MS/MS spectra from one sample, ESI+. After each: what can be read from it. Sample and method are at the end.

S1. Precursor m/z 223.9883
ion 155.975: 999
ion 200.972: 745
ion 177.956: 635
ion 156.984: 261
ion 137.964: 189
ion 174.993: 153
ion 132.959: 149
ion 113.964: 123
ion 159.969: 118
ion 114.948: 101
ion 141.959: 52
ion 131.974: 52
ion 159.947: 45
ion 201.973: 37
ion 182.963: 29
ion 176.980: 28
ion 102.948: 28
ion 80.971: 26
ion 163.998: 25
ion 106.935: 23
Reads as inorganic or metal-containing ion. (p = 0.80). Elutes at 6 s.

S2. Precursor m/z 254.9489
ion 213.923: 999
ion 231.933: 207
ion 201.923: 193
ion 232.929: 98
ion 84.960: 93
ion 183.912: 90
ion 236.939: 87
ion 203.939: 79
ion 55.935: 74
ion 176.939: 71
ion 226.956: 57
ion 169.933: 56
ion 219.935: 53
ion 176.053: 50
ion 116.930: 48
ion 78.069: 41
Reads as inorganic or metal-containing ion. (p = 0.80). Elutes at 6 s.

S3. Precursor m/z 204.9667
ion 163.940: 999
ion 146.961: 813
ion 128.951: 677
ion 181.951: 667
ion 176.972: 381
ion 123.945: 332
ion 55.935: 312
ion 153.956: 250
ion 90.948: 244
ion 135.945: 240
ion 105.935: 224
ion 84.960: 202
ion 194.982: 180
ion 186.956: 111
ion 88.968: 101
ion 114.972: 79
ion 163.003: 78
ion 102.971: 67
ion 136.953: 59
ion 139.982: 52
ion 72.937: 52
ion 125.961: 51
Reads as inorganic or metal-containing ion. (p = 0.80). Elutes at 7 s.

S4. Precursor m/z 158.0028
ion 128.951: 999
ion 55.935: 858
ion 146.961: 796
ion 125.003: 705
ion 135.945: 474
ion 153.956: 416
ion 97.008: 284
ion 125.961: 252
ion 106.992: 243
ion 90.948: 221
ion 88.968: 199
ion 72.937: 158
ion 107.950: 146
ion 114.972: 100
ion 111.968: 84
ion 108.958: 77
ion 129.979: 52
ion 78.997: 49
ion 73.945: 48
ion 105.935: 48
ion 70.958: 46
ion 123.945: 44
Reads as inorganic or metal-containing ion. (p = 0.80). Elutes at 9 s.

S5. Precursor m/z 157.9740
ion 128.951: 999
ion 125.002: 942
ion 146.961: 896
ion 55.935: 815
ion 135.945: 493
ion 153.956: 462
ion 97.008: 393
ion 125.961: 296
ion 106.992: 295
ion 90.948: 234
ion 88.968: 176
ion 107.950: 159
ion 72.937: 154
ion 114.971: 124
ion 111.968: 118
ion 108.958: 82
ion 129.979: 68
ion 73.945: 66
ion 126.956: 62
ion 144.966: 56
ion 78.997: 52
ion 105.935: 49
Reads as inorganic or metal-containing ion. (p = 0.80). Elutes at 11 s.

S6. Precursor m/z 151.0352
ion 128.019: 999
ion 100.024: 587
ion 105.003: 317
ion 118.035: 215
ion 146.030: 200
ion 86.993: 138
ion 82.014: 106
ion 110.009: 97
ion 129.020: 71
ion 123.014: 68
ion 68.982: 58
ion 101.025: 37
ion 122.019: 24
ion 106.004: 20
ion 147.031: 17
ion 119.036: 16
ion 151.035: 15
Probably not a sample metabolite as such: magnesium adduct ion, MgC5H7N2O2+. (p = 0.79). Elutes at 13 s.

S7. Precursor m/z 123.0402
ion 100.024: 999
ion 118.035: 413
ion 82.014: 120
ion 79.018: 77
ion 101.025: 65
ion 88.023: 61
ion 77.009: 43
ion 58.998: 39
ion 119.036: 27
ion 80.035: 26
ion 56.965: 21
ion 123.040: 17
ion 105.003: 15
Probably not a sample metabolite as such: magnesium adduct ion, MgC4H7N2O+. (p = 0.89). Elutes at 13 s.

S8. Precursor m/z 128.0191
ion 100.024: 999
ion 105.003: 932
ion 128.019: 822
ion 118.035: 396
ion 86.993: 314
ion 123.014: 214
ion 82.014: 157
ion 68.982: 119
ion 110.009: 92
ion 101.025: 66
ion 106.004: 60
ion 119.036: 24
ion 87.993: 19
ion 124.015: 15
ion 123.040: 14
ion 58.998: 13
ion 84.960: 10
Probably not a sample metabolite as such: magnesium adduct ion, MgC3H6NO3+. (p = 0.73). Elutes at 13 s.

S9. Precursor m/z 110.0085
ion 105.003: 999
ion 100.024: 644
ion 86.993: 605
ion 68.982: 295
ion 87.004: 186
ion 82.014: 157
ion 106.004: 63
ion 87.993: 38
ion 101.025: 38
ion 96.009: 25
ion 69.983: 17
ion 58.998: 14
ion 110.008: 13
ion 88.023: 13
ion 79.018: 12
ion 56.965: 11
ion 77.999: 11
Probably not a sample metabolite as such: magnesium adduct ion, MgC3H4NO2+. (p = 0.96). Elutes at 13 s.

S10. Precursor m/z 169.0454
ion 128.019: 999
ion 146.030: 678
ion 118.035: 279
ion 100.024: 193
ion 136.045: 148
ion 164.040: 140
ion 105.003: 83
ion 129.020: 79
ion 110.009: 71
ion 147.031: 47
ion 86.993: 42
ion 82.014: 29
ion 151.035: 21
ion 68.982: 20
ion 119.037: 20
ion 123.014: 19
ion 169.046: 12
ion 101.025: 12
Probably not a sample metabolite as such: magnesium adduct ion, MgC5H9N2O3+. (p = 0.93). Elutes at 14 s.

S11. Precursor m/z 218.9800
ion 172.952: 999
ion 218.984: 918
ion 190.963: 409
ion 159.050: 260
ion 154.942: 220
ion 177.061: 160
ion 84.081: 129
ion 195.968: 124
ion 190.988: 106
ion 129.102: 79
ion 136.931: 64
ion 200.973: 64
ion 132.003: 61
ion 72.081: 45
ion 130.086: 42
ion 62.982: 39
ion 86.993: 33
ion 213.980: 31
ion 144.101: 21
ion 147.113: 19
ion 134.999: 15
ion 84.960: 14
Probably not a sample metabolite as such: iron adduct ion, FeC3H10NO5Na+. (p = 0.63). Elutes at 14 s.

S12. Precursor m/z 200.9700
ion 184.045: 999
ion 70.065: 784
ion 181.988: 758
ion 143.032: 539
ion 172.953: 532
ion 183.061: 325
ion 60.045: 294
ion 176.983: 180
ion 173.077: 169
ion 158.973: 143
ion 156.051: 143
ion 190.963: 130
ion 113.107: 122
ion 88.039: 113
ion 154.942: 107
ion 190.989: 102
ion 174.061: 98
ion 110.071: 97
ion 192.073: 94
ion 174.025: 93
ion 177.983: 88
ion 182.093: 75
Reads as inorganic or metal-containing ion. This scan alone may not settle the call. (p = 0.78). Elutes at 14 s.

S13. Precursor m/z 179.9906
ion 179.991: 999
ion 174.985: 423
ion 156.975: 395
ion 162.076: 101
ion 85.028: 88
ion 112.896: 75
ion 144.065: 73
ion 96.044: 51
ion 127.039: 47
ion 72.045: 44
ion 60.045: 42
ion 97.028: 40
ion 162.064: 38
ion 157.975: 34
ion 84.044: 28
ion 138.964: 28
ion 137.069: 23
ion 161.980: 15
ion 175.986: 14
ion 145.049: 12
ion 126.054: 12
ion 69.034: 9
Reads as inorganic or metal-containing ion. This scan alone may not settle the call. (p = 0.78). Elutes at 14 s.

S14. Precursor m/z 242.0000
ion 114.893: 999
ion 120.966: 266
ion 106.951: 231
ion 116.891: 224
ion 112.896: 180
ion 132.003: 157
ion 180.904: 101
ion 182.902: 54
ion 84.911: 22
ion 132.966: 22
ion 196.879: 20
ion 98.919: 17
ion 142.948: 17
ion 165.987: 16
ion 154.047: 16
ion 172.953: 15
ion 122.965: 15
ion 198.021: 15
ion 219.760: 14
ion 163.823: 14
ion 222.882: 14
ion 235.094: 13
Reads as inorganic or metal-containing ion. (p = 0.80). Elutes at 15 s.

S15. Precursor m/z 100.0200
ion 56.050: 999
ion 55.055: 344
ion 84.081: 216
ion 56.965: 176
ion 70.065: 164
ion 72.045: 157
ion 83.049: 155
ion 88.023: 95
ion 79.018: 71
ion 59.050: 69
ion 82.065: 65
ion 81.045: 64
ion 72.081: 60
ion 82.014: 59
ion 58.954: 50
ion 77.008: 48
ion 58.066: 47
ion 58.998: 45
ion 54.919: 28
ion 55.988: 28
No confident formula. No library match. Elutes at 15 s.

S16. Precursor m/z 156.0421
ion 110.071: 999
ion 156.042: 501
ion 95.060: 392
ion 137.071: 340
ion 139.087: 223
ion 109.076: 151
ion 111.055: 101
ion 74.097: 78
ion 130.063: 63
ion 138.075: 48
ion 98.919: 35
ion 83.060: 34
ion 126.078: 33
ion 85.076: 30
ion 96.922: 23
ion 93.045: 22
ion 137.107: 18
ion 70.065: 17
Reads as inorganic or metal-containing ion. This scan alone may not settle the call. (p = 0.78). Elutes at 15 s.

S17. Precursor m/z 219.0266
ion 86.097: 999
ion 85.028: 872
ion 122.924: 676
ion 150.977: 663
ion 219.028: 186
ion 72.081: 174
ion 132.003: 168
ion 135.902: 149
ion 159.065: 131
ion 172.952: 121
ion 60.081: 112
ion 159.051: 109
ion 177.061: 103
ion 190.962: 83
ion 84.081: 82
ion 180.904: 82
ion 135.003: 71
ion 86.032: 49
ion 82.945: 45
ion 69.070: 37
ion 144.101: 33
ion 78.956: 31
Low-mass fragments fit 85.028 C4H5O2+. Possible markers: 85.028 (the acylcarnitine marker). No confident formula. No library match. Elutes at 16 s.

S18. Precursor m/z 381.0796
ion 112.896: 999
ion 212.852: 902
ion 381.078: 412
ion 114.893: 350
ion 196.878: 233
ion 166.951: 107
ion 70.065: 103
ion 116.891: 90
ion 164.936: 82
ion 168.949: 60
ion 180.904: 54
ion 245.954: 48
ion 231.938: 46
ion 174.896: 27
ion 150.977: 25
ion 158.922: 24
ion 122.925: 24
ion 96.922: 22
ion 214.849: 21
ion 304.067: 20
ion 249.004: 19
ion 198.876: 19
Reads as inorganic or metal-containing ion. (p = 0.80). Elutes at 16 s.

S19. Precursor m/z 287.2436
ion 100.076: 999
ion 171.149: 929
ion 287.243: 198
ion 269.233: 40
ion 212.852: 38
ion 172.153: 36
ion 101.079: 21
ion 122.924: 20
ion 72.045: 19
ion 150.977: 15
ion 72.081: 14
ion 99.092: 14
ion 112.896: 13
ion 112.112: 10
Likely N1,N12-Diacetylspermine, CC(=O)NCCCNCCCCNCCCNC(C)=O (C14H30N4O2, [M+H]+). Likely class: Carboximidic acids and derivatives. (p = 0.73). Elutes at 17 s.
Peaks:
- 100.076 = C5H10NO+ (*CCCNC(C)=O)
- 171.149 = C9H19N2O+ (*CCCCNCCCNC(C)=O)
- 269.233 = C14H29N4O+ loss of H2O
- 287.243 = C14H31N4O2+ (precursor)
Ranked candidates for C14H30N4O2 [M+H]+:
- N1,N12-Diacetylspermine, CC(=O)NCCCNCCCCNCCCNC(C)=O, p=73%
- not listed, p=27%

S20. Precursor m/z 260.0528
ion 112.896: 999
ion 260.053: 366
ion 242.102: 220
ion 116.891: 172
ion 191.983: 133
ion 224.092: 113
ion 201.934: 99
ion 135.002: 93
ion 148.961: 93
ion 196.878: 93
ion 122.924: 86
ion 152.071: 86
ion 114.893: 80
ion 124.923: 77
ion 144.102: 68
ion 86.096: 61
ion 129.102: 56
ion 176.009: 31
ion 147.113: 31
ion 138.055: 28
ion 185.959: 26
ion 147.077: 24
The ion is C6H15NO8P+. This scan alone may not settle the call. Some main peaks are unassigned, so the spectrum may be mixed. Elutes at 17 s.

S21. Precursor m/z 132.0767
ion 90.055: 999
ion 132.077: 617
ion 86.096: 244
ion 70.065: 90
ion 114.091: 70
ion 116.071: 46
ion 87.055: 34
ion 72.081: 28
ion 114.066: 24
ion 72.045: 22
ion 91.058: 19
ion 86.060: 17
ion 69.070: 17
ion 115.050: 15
Likely Creatine, CN(CC(=O)O)C(=N)N (C4H9N3O2, [M+H]+). Likely class: Carboxylic acids and derivatives. (p = 0.89). Elutes at 17 s.
Peaks:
- 90.055 = C3H8NO2+ loss of CH2N2
- 132.077 = C4H10N3O2+ (precursor)
Ranked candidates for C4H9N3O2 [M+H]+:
- Creatine, CN(CC(=O)O)C(=N)N, p=89%
- not listed, p=11%

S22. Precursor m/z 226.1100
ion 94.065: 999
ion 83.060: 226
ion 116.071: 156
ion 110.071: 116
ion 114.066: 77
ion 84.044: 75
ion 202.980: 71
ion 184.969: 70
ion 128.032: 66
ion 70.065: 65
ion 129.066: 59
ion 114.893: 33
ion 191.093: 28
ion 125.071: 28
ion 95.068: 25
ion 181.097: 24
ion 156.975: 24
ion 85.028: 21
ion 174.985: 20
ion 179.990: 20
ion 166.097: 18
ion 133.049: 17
Low-mass fragments fit 110.071 C5H8N3+, 94.065 C6H8N+, 83.060 C4H7N2+, 70.065 C4H8N+. No confident formula. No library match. Elutes at 18 s.

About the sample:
Organism or sample type: Homo sapiens
MS platform: Q Exactive
Extract: 80% methanol
Material: saliva
Time: 10:00 h
Data set: SEED - Saliva Dataset
MassIVE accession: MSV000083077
